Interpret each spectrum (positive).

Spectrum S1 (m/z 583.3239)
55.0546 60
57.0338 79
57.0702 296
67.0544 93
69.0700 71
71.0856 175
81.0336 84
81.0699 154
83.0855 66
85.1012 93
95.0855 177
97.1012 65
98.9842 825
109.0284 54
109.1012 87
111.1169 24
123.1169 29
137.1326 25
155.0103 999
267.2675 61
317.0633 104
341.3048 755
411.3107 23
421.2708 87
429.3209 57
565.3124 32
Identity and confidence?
Tentatively the lipid LPI 18:0 (C27H53O12P, [M+H-H2O]+). Estimated probability 0.51. tR 339 s.
Assigned peaks: 55.0546 = C4H7+ | 57.0338 = C3H5O+ | 57.0702 = C4H9+ | 67.0544 = C5H7+ | 69.0700 = C5H9+ | 71.0856 = C5H11+ | 81.0336 = C5H5O+ | 81.0699 = C6H9+ | 83.0855 = C6H11+ | 85.1012 = C6H13+ | 95.0855 = C7H11+ | 97.1012 = C7H13+ | 98.9842 = H4O4P+ | 109.0284 = C6H5O2+ | 109.1012 = C8H13+ | 155.0103 = C3H8O5P+ | 267.2675 = C18H35O+ | 317.0633 = C9H18O10P+ | 341.3048 = C21H41O3+ | 421.2708 = C21H42O6P+ | 429.3209 = C24H45O6+

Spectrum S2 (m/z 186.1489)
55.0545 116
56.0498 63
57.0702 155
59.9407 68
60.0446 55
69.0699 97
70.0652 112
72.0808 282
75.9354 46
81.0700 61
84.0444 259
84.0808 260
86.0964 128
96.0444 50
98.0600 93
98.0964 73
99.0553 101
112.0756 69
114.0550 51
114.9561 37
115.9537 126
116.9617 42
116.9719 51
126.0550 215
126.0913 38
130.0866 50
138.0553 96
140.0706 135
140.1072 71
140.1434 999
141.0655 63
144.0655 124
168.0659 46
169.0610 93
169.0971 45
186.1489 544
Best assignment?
C10H20NO2+; most likely C10H19NO2 as [M+H]+. No structure assigned. Estimated probability 0.79. tR 340 s.
Ranked candidates for C10H19NO2 [M+H]+: 3-methyl-2-(pent-4-enylamino)butanoic acid, C=CCCCNC(C(=O)O)C(C)C, p=6% | 2-(cyclopentylamino)-3-methylbutanoic acid, CC(C)C(NC1CCCC1)C(=O)O, p=5% | 3-methyl-2-(3-methylbut-2-enylamino)butanoic acid, CC(C)=CCNC(C(=O)O)C(C)C, p=4% | not listed, p=85%
Assigned peaks: 55.0545 = C4H7+ | 56.0498 = C3H6N+ | 57.0702 = C4H9+ | 60.0446 = C2H6NO+ | 69.0699 = C5H9+ | 70.0652 = C4H8N+ | 72.0808 = C4H10N+ | 81.0700 = C6H9+ | 84.0444 = C4H6NO+ | 84.0808 = C5H10N+ | 86.0964 = C5H12N+ | 96.0444 = C5H6NO+ | 98.0600 = C5H8NO+ | 98.0964 = C6H12N+ | 112.0756 = C6H10NO+ | 114.0550 = C5H8NO2+ | 130.0866 = C6H12NO2+ | 140.1072 = C8H14NO+ | 140.1434 = C9H18N+ | 186.1489 = C10H20NO2+ (precursor)

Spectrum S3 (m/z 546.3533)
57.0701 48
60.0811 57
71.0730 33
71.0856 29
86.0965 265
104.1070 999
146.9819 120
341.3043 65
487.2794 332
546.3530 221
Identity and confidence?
C26H54NNaO7P+; most likely C26H54NO7P as [M+Na]+. No structure assigned. Estimated probability 0.99. tR 340 s.
Assigned peaks: 57.0701 = C4H9+ | 60.0811 = C3H10N+ | 86.0965 = C5H12N+ | 104.1070 = C5H14NO+ | 146.9819 = C2H5NaO4P+ | 341.3043 = C21H41O3+ | 487.2794 = C23H45NaO7P+ | 546.3530 = C26H54NNaO7P+ (precursor)

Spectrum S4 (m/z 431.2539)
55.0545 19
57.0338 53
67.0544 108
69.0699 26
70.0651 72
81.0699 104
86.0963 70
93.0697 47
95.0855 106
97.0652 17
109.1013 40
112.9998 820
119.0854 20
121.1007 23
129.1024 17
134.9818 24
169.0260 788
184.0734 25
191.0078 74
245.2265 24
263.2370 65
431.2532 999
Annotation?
Ion formula probably C20H41NaO6P+. This scan alone may not settle the call. Estimated probability 0.73. tR 343 s.
Ranked candidates for C20H41O6P [M+Na]+: CCCCCCCCCCCCCCCC1OCC(COP(=O)(O)OC)O1 (in silico), p=11% | not listed, p=89%
Assigned peaks: 57.0338 = C3H5O+ | 67.0544 = C5H7+ | 81.0699 = C6H9+ | 93.0697 = C7H9+ | 95.0855 = C7H11+ | 109.1013 = C8H13+ | 191.0078 = C4H9NaO5P+ | 263.2370 = C18H31O+ | 431.2532 = C20H41NaO6P+ (precursor)

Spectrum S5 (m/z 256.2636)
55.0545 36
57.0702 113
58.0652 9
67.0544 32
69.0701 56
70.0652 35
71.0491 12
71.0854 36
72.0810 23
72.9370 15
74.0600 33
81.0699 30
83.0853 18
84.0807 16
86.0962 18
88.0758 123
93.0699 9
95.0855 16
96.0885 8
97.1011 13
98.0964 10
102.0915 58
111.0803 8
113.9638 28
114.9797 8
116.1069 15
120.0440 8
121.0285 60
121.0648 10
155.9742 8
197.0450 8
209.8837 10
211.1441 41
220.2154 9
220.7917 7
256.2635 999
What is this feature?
[M+H]+ of C16H33NO; probably Palmitamide, CCCCCCCCCCCCCCCC(N)=O or a near isomer. Estimated probability 0.70. tR 354 s.
Ranked candidates for C16H33NO [M+H]+: Palmitamide, CCCCCCCCCCCCCCCC(N)=O, p=36% | not listed, p=64%
Assigned peaks: 55.0545 = C4H7+ | 57.0702 = C4H9+ | 58.0652 = C3H8N+ | 67.0544 = C5H7+ | 69.0701 = C5H9+ | 70.0652 = C4H8N+ | 71.0491 = C4H7O+ | 71.0854 = C5H11+ | 72.0810 = C4H10N+ | 74.0600 = C3H8NO+ | 81.0699 = C6H9+ | 83.0853 = C6H11+ | 84.0807 = C5H10N+ | 86.0962 = C5H12N+ | 88.0758 = C4H10NO+ | 93.0699 = C7H9+ | 95.0855 = C7H11+ | 97.1011 = C7H13+ | 98.0964 = C6H12N+ | 102.0915 = C5H12NO+ | 111.0803 = C7H11O+ | 116.1069 = C6H14NO+ | 256.2635 = C16H34NO+ (precursor)

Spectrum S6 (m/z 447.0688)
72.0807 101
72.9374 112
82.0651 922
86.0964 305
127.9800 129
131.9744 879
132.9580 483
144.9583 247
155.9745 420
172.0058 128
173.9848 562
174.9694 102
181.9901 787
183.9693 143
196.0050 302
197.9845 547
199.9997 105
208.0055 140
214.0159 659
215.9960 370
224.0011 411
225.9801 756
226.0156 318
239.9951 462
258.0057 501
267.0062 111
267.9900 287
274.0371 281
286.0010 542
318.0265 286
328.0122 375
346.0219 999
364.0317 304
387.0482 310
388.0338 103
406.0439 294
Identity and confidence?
Mass differences fit C2H4O2 to 387.0482, C5H7NO3 to 318.0265, C6H12O6 to 267.0062. By mass alone: 86.0964 C5H12N+, 82.0651 C5H8N+, 72.0807 C4H10N+. Possible markers: 86.0964 (leucine or isoleucine immonium). No formula scored well. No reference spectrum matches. tR 355 s.

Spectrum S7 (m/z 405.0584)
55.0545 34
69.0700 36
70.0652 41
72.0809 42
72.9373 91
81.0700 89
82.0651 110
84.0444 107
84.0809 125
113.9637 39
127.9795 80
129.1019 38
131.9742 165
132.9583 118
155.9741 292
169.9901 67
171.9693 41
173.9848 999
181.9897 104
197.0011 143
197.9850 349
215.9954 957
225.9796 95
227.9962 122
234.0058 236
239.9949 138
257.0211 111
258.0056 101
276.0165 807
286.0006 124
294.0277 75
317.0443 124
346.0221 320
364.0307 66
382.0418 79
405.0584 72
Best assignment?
Mass differences fit C5H7NO3 to 276.0165. By mass alone: 84.0809 C5H10N+, 84.0444 C4H6NO+, 82.0651 C5H8N+, 81.0700 C6H9+. Formula candidates: C14H20Cl2N2NaO6+ 0.08. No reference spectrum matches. tR 356 s.

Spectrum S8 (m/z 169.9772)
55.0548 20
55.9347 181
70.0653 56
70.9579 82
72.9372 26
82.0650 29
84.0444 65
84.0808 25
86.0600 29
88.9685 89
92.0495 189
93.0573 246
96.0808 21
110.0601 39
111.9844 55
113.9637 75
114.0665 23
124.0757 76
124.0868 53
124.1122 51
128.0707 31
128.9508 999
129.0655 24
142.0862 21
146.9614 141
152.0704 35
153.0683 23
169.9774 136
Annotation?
Likely iron adduct ion: FeC4H6N2O2+. Estimated probability 0.97. tR 356 s.

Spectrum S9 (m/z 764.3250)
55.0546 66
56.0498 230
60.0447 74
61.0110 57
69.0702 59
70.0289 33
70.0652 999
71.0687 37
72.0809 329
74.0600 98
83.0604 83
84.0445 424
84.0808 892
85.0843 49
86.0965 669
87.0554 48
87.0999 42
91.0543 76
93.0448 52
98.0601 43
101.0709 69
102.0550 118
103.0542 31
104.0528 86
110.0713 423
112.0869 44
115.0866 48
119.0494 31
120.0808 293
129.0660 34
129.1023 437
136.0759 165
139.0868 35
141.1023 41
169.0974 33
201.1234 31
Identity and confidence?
By mass alone: 136.0759 C8H10NO+, 129.1023 C6H13N2O+, 120.0808 C8H10N+, 110.0713 C5H8N3+, 102.0550 C4H8NO2+, 101.0709 C4H9N2O+, 93.0448 C5H5N2+, 91.0543 C7H7+, 86.0965 C5H12N+, 84.0808 C5H10N+, 84.0445 C4H6NO+, 83.0604 C4H7N2+, 74.0600 C3H8NO+, 72.0809 C4H10N+, 70.0652 C4H8N+, 69.0702 C5H9+, 60.0447 C2H6NO+, 56.0498 C3H6N+, 55.0546 C4H7+. Possible markers: 136.0759 (tyrosine immonium), 120.0808 (phenylalanine immonium), 110.0713 (histidine immonium). No formula scored well. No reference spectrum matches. tR 362 s.

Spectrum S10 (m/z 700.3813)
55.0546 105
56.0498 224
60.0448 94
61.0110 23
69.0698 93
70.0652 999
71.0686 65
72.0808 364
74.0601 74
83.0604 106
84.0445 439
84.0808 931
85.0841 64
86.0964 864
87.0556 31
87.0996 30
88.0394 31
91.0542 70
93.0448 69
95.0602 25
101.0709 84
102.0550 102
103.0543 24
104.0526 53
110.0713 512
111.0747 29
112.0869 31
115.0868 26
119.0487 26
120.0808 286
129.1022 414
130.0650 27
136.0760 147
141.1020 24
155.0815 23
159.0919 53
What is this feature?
By mass alone: 159.0919 C10H11N2+, 136.0760 C8H10NO+, 129.1022 C6H13N2O+, 120.0808 C8H10N+, 110.0713 C5H8N3+, 102.0550 C4H8NO2+, 101.0709 C4H9N2O+, 93.0448 C5H5N2+, 91.0542 C7H7+, 86.0964 C5H12N+, 84.0808 C5H10N+, 84.0445 C4H6NO+, 83.0604 C4H7N2+, 74.0601 C3H8NO+, 72.0808 C4H10N+, 70.0652 C4H8N+, 69.0698 C5H9+, 60.0448 C2H6NO+, 56.0498 C3H6N+, 55.0546 C4H7+. Possible markers: 120.0808 (phenylalanine immonium), 110.0713 (histidine immonium), 86.0964 (leucine or isoleucine immonium). No formula scored well. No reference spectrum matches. tR 367 s.

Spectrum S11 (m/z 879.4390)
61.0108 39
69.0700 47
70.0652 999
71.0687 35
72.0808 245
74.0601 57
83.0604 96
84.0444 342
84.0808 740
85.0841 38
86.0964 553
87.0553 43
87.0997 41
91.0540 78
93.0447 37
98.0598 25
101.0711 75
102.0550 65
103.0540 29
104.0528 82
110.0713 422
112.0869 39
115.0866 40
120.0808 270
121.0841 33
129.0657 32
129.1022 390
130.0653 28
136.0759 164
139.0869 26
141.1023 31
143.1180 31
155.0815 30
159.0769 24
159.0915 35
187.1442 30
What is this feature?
By mass alone: 136.0759 C8H10NO+, 129.1022 C6H13N2O+, 120.0808 C8H10N+, 110.0713 C5H8N3+, 102.0550 C4H8NO2+, 101.0711 C4H9N2O+, 91.0540 C7H7+, 86.0964 C5H12N+, 84.0808 C5H10N+, 84.0444 C4H6NO+, 83.0604 C4H7N2+, 74.0601 C3H8NO+, 72.0808 C4H10N+, 70.0652 C4H8N+. Possible markers: 136.0759 (tyrosine immonium), 120.0808 (phenylalanine immonium), 110.0713 (histidine immonium). No formula scored well. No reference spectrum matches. tR 367 s.

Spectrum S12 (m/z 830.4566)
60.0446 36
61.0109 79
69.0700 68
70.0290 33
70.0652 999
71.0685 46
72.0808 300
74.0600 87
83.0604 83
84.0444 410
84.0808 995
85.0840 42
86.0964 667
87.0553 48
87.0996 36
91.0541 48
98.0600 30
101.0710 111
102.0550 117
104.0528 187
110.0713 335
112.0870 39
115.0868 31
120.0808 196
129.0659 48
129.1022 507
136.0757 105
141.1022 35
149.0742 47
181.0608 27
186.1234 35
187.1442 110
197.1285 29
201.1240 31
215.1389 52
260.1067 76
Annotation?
By mass alone: 136.0757 C8H10NO+, 129.1022 C6H13N2O+, 120.0808 C8H10N+, 110.0713 C5H8N3+, 102.0550 C4H8NO2+, 101.0710 C4H9N2O+, 86.0964 C5H12N+, 84.0808 C5H10N+, 84.0444 C4H6NO+, 83.0604 C4H7N2+, 74.0600 C3H8NO+, 72.0808 C4H10N+, 70.0652 C4H8N+, 69.0700 C5H9+. Possible markers: 120.0808 (phenylalanine immonium), 110.0713 (histidine immonium), 86.0964 (leucine or isoleucine immonium). No formula scored well. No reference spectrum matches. tR 372 s.

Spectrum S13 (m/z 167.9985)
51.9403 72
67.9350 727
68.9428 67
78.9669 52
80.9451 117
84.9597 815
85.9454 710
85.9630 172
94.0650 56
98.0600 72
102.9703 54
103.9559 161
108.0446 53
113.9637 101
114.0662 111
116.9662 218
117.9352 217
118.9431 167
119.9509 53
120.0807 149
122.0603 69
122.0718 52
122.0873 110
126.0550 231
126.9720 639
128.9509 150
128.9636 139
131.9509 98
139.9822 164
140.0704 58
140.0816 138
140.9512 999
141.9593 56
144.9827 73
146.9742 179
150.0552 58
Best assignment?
Likely inorganic or metal-containing ion. Estimated probability 0.80. tR 383 s.

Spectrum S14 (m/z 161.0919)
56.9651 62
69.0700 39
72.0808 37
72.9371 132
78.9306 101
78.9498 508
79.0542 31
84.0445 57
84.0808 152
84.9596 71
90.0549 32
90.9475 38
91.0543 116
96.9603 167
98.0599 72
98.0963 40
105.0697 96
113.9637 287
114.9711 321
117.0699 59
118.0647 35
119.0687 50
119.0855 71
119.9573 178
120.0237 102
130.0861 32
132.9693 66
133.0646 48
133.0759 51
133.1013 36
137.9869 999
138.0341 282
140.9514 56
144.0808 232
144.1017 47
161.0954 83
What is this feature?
Composition C6H13N2O3+; not identified further. This ion alone may not settle the call. Much of the strong signal is not assigned to this ion. tR 384 s.

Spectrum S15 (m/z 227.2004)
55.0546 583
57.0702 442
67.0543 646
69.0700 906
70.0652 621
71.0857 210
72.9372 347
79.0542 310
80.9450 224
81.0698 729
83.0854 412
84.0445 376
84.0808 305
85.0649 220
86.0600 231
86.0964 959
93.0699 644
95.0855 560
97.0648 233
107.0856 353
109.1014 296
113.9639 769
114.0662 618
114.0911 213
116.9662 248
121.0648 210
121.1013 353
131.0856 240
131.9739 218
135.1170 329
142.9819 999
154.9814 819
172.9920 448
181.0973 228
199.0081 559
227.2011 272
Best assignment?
By mass alone: 109.1014 C8H13+, 97.0648 C6H9O+, 95.0855 C7H11+, 85.0649 C5H9O+, 83.0854 C6H11+, 81.0698 C6H9+, 71.0857 C5H11+, 69.0700 C5H9+, 67.0543 C5H7+, 57.0702 C4H9+, 55.0546 C4H7+. No formula scored well. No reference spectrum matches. tR 393 s.

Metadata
Organism or sample type: Mus musculus
Acquired on: Q Exactive
Health: healthy
Setting: jejunum
Method: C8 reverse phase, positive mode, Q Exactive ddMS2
Distance from anus: 35 cm
Time: 89 days post infection
Treatment: uninfected control
Material: small intestine tissue
Data set: Mice GIMap Small-Intestine Positive
MassIVE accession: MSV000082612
